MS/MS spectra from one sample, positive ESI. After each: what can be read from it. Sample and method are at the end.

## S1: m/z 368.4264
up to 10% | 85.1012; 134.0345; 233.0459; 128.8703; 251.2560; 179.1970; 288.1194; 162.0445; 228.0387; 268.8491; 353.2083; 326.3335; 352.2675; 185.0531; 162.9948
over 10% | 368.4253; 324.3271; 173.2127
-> Tentative composition C25H54N+. A better scan would help confirm this. Retention 748 s.

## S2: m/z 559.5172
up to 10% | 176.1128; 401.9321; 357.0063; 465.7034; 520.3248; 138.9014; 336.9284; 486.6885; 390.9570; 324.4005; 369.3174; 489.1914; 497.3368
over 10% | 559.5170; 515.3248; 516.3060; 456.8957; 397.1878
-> Tentative composition C34H68N2NaO2+. Another ion of the same compound would help confirm this. Retention 671 s.

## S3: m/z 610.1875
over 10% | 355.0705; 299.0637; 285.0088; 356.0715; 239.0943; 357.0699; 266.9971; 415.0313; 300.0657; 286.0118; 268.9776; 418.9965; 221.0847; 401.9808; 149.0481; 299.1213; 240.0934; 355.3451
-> Likely siloxane background ion. A better scan would help confirm this. (p = 0.93). Retention 770 s.

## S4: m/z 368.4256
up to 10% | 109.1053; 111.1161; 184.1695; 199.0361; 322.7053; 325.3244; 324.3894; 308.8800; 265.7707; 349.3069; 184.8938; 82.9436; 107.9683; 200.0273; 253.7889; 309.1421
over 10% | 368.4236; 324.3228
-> Tentative composition C25H54N+. A better scan would help confirm this. Retention 685 s.

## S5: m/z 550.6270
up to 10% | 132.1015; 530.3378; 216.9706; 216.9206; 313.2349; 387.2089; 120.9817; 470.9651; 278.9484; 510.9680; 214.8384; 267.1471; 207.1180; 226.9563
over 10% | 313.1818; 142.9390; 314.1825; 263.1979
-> Tentative composition C38H80N+. A better scan would help confirm this. Some main peaks are unassigned, so the spectrum may be mixed. Retention 659 s.

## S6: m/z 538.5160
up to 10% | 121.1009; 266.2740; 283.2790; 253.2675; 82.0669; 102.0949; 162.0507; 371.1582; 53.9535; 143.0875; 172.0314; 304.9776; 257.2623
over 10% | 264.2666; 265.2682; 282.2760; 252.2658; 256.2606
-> Composition C34H68NO3+; not identified further. A better scan would help confirm this. Retention 760 s.

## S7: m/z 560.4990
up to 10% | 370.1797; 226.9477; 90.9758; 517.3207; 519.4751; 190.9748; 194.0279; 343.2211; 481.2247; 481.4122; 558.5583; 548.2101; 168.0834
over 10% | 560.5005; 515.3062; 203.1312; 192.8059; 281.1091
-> Composition C34H67NNaO3+; not identified further. Another ion of the same compound would help confirm this. Retention 764 s.

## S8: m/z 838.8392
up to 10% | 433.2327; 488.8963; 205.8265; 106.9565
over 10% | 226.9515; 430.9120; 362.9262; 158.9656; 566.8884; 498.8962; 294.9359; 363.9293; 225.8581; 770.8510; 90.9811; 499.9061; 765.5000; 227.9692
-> Likely salt cluster ion: C12H12O24Na13+. A better scan would help confirm this. (p = 0.70). Retention 793 s.

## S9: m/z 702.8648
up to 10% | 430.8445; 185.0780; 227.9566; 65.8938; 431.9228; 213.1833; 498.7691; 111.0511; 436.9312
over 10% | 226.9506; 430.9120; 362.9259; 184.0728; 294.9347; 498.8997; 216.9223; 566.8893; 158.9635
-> Likely salt cluster ion: C10H6O16F6Na9+. (p = 0.91). Retention 793 s.

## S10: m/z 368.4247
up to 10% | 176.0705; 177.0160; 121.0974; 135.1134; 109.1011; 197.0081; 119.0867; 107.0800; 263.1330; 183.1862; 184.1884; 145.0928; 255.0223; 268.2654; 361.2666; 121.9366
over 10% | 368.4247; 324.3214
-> Tentative composition C25H54N+. Retention 717 s.

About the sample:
Organism or sample type: Mus musculus
Instrument: maXis
Study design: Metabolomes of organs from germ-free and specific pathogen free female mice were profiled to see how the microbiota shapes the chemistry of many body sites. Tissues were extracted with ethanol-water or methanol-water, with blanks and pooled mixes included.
Sample: sex: female; genotype: specific pathogen free; health: healthy; method: extraction ethanol-water (9:1); C18 positive ESI; extract: ethanol-water (9:1)
Project: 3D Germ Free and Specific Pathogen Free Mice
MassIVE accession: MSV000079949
